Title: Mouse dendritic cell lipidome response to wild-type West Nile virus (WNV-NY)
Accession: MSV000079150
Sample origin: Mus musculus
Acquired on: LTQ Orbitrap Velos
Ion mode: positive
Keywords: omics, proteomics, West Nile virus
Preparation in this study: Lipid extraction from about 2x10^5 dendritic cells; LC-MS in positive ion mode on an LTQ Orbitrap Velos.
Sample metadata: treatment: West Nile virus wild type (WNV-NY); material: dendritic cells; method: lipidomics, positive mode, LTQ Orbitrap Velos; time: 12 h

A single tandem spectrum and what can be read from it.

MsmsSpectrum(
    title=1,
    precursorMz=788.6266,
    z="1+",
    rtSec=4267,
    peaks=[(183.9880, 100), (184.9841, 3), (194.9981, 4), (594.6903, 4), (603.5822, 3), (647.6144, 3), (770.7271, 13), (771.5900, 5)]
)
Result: Ion formula probably C44H87NO8P+.
